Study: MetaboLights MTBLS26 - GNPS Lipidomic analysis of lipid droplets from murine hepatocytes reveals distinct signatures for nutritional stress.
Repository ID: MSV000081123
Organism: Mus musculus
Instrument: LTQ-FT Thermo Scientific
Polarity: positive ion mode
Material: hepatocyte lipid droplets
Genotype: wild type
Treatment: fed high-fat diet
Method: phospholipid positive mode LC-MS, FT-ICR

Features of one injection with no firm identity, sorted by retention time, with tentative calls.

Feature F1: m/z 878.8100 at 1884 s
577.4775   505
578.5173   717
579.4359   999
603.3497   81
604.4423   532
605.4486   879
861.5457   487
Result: Tentative composition C55H106NO6+. What was isolated is the M+2 isotope of that ion.

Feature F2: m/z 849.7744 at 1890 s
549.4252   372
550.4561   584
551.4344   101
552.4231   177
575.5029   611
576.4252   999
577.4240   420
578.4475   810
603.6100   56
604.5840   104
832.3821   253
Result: Tentative composition C53H102NO6+. What was isolated is the M+1 isotope of that ion.

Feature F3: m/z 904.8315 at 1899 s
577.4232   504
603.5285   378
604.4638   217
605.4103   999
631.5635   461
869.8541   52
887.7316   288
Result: Ion formula C57H110NO6+; adduct and structure open. Some main peaks are unassigned, so the spectrum may be mixed.

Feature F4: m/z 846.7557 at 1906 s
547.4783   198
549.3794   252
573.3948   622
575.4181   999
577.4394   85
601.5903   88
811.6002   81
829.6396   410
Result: Tentative composition C53H100NO6+. Some main peaks are unassigned, so the spectrum may be mixed.

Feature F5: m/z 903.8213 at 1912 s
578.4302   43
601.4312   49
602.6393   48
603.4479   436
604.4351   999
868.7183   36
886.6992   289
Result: Tentative composition C57H108NO6+. What was isolated is the M+1 isotope of that ion.

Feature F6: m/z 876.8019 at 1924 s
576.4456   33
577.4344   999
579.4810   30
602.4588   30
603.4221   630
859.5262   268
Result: Tentative composition C55H106NO6+. A better scan would help confirm this. Some main peaks are unassigned, so the spectrum may be mixed.

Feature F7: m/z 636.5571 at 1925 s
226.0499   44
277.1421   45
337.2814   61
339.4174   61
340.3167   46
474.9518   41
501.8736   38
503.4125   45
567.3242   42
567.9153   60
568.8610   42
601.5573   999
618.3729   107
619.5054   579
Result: Tentative composition C39H74NO5+. A better scan would help confirm this. Some main peaks are unassigned, so the spectrum may be mixed.

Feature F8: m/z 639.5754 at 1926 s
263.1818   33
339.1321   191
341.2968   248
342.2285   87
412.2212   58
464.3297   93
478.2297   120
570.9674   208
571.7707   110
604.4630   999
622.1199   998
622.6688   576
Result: Tentative composition C39H76NO5+. What was isolated is the M+1 isotope of that ion.

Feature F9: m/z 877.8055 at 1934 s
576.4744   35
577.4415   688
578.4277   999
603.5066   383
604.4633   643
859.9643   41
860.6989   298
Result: Tentative composition C55H106NO6+. What was isolated is the M+1 isotope of that ion.

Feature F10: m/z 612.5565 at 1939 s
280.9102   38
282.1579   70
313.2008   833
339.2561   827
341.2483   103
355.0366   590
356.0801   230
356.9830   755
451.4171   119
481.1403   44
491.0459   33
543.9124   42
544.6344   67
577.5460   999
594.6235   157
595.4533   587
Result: Tentative composition C37H74NO5+. A better scan would help confirm this. Some main peaks are unassigned, so the spectrum may be mixed.

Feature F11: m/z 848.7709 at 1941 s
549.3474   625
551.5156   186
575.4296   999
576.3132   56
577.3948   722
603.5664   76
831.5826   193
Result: Tentative composition C53H102NO6+. A better scan would help confirm this. Some main peaks are unassigned, so the spectrum may be mixed.

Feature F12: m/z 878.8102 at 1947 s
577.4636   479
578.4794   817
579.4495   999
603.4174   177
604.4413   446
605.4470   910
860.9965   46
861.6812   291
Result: Tentative composition C55H106NO6+. What was isolated is the M+2 isotope of that ion.

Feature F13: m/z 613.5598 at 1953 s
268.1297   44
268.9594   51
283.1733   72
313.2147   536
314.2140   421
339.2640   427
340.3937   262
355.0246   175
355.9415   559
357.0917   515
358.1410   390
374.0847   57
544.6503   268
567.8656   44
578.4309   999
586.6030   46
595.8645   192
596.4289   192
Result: Tentative composition C37H74NO5+. What was isolated is the M+1 isotope of that ion.

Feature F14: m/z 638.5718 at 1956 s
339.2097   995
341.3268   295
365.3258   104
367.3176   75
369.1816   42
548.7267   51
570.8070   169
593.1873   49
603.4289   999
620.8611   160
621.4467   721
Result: Tentative composition C39H76NO5+. A better scan would help confirm this. Some main peaks are unassigned, so the spectrum may be mixed.

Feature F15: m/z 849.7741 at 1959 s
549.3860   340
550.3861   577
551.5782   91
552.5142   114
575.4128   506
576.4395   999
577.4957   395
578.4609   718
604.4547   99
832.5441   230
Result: Tentative composition C53H102NO6+. What was isolated is the M+1 isotope of that ion.

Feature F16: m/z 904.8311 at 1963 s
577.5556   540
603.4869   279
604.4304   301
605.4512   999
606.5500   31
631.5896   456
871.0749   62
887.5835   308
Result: Tentative composition C57H110NO6+. Some main peaks are unassigned, so the spectrum may be mixed.

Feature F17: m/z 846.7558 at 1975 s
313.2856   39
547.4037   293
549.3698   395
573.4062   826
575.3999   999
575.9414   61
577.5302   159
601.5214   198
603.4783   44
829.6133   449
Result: Tentative composition C53H100NO6+. A better scan would help confirm this. Some main peaks are unassigned, so the spectrum may be mixed.

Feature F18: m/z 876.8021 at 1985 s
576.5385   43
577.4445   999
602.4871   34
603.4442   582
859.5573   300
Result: Tentative composition C55H106NO6+. Some main peaks are unassigned, so the spectrum may be mixed.

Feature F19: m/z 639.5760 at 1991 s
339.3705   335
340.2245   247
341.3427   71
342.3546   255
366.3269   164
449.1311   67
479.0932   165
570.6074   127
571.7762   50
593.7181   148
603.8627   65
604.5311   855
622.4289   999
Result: Tentative composition C39H76NO5+. What was isolated is the M+1 isotope of that ion.

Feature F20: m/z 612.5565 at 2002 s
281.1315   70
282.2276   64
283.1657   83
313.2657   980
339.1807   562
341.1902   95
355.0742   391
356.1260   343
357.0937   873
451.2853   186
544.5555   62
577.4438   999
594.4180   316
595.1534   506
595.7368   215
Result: Tentative composition C37H74NO5+. A better scan would help confirm this. Some main peaks are unassigned, so the spectrum may be mixed.

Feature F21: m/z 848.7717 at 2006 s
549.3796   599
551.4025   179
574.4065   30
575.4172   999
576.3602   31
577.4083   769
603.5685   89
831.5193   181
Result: Tentative composition C53H102NO6+. A better scan would help confirm this. Some main peaks are unassigned, so the spectrum may be mixed.

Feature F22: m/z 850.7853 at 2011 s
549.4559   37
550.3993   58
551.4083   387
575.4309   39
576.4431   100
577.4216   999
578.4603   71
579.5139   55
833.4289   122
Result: Tentative composition C53H104NO6+. A better scan would help confirm this. Some main peaks are unassigned, so the spectrum may be mixed.

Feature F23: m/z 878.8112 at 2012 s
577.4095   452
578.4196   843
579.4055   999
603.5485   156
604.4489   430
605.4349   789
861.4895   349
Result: Tentative composition C55H106NO6+. What was isolated is the M+2 isotope of that ion.

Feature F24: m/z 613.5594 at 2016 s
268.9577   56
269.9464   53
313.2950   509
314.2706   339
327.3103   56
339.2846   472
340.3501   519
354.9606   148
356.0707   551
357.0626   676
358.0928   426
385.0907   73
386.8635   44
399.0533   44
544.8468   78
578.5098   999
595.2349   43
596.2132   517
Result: Tentative composition C37H74NO5+. What was isolated is the M+1 isotope of that ion.

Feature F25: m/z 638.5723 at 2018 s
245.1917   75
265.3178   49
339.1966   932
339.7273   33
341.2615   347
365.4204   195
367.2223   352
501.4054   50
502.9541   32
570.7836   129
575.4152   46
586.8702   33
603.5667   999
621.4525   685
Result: Tentative composition C39H76NO5+. A better scan would help confirm this. Some main peaks are unassigned, so the spectrum may be mixed.
